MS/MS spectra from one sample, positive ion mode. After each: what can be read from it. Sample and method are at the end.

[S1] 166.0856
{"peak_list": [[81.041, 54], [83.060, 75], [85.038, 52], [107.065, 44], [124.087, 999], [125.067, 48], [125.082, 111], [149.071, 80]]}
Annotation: Candidate ion formulas, none certain: C9H12NO2+ (42% of fragment height). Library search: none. tR 7.4 min.

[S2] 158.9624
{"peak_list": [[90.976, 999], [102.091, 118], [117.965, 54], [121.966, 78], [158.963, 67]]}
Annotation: Reads as inorganic or metal-containing ion. tR 8.7 min.

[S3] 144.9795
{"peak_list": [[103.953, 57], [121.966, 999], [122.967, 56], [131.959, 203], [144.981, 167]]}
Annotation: Reads as inorganic or metal-containing ion. tR 8.7 min.

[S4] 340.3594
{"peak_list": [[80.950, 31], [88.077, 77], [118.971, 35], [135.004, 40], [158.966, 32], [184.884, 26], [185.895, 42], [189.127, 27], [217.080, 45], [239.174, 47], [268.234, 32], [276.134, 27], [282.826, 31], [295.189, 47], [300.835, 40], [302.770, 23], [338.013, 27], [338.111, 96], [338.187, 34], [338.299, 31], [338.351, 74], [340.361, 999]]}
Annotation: Best ion formula, uncertain: C22H46NO+. A better scan would help confirm this. tR 8.5 min.

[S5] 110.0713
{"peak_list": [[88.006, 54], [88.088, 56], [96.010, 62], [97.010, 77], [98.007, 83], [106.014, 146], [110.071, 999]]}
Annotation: Likely formula C5H7N3 ([M+H]+, ion C5H8N3+). tR 8.6 min.

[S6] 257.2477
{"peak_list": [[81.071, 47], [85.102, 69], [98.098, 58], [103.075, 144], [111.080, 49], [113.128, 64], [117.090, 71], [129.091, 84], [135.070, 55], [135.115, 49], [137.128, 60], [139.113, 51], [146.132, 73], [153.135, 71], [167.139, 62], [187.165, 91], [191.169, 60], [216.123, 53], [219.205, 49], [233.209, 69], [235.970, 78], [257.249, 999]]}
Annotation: Likely formula C16H32O2 ([M+H]+, ion C16H33O2+). tR 7.5 min.

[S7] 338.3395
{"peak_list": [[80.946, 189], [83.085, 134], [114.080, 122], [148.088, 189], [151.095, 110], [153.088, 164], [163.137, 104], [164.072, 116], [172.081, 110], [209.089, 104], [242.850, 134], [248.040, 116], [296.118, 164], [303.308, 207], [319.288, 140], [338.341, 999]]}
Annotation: Best ion formula, uncertain: C22H44NO+. A better scan would help confirm this. tR 7.6 min.

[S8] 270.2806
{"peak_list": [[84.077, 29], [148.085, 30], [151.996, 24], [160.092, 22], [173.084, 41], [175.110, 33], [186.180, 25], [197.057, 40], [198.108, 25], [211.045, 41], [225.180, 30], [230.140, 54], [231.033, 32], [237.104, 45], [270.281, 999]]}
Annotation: Best ion formula, uncertain: C17H36NO+. A better scan would help confirm this. tR 8.0 min.

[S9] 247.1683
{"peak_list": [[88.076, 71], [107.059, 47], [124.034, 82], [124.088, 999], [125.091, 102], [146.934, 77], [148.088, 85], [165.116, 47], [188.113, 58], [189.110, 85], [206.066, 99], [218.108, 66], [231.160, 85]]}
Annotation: Ion formula C12H19N6+; adduct and structure open. A better scan would help confirm this. tR 7.8 min.
Peak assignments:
  m/z 124.088 C6H10N3+
  m/z 148.088 C8H10N3+ (C4H9N3 lost)

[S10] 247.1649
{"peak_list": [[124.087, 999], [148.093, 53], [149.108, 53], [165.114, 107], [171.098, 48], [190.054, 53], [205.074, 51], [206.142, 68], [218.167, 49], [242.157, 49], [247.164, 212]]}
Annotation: Best ion formula, uncertain: C12H19N6+. A better scan would help confirm this. tR 8.0 min.
Peak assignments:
  m/z 124.087 C6H10N3+
  m/z 149.108 C9H13N2+ (C3H6N4 lost)
  m/z 165.114 C8H13N4+ (C4H6N2 lost)
  m/z 247.164 C12H19N6+ precursor

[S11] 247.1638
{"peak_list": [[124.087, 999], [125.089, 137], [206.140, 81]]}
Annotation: Best ion formula, uncertain: C11H23N2O4+. A better scan would help confirm this. tR 8.5 min.
Peak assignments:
  m/z 206.140 C9H20NO4+ (C2H3N lost)

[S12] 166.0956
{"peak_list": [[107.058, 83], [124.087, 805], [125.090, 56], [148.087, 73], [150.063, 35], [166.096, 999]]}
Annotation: Candidate ion formulas, none certain: C6H13N3NaO+ (59% of fragment height). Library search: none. tR 8.2 min.

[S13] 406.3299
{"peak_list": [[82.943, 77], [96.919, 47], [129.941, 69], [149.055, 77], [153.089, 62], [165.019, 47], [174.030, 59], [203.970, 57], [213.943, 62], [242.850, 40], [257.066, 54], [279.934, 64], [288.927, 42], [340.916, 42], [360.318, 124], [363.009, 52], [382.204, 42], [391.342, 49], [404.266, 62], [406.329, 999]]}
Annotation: Best ion formula, uncertain: C25H44NO3+. A better scan would help confirm this. tR 7.6 min.

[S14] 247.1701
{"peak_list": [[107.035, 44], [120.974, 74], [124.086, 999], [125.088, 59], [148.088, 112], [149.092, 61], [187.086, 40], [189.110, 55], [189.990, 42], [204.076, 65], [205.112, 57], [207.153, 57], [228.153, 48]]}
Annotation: Best ion formula, uncertain: C16H23O2+. A better scan would help confirm this. Much of the strong signal is not assigned to this ion. tR 8.4 min.

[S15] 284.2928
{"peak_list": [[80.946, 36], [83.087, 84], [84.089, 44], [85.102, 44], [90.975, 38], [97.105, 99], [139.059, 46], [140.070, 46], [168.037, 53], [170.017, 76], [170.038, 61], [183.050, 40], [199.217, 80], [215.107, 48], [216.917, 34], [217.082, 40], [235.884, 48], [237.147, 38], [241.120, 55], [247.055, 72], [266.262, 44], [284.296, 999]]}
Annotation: Best ion formula, uncertain: C18H38NO+. A better scan would help confirm this. tR 8.3 min.

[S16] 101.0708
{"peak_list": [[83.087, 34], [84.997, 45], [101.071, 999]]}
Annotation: Best ion formula, uncertain: C4H9N2O+. tR 8.5 min.

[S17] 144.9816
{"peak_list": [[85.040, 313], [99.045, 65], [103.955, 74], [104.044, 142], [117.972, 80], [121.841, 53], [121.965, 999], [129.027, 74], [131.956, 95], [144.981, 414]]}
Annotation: No confident formula. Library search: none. tR 8.0 min.

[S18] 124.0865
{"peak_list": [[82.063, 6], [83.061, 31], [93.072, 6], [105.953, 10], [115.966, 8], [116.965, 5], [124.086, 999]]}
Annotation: Best ion formula, uncertain: C6H10N3+. tR 7.5 min.

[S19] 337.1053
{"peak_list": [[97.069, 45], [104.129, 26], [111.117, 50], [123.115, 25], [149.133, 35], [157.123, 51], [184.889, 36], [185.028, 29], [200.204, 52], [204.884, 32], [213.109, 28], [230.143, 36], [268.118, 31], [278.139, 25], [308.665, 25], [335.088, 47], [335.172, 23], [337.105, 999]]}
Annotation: Ion formula C18H18NaO5+; adduct and structure open. Another ion of the same compound would help confirm this. tR 8.2 min.

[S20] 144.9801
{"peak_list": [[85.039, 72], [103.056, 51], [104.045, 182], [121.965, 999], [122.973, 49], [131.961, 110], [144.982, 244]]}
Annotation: Reads as inorganic or metal-containing ion. tR 8.3 min.

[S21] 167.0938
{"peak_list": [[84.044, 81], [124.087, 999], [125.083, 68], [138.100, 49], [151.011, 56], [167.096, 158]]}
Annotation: Mass differences fit HNCO to 124.087. Candidate ion formulas, none certain: C7H11N4O+ (54% of fragment height). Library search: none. tR 8.5 min.

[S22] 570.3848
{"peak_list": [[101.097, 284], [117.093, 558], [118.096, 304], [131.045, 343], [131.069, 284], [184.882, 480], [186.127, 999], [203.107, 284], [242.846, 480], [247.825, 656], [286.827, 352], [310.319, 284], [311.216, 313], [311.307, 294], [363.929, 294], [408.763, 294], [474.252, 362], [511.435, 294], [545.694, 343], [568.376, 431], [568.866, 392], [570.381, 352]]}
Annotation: Fragments with one fitting formula: 118.096 C4H12N3O+, 101.097 C6H13O+. No confident formula. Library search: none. tR 8.7 min.

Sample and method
Mass spectrometer: impact
Sample: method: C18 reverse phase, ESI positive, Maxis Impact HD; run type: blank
Study: Malawi Legume Study
Keywords: Stool, metabolomics
